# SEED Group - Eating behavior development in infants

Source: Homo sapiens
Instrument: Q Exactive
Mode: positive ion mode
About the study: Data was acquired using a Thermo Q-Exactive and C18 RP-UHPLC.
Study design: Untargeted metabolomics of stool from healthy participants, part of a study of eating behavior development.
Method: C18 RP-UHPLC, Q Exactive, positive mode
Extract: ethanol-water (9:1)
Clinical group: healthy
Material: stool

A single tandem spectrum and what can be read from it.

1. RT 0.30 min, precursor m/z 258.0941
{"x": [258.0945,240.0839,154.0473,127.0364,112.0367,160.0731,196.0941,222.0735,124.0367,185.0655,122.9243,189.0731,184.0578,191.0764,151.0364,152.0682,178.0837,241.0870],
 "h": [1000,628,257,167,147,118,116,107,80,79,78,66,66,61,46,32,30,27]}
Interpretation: Ion formula probably C9H17NNaO6+.
Peaks: 112.0367 C3H7NNaO2+; 124.0367 C4H7NNaO2+; 127.0364 C4H8NaO3+; 151.0364 C6H8NaO3+; 152.0682 C6H11NNaO2+; 154.0473 C5H9NNaO3+; 178.0837 C8H13NNaO2+ (loss of CH4O4); 184.0578 C6H11NNaO4+ (loss of C3H6O2); 189.0731 C6H14NaO5+ (loss of C3H3NO); 196.0941 C8H15NNaO3+ (loss of CH2O3); 240.0839 C9H15NNaO5+ (loss of H2O); 258.0945 C9H17NNaO6+ precursor
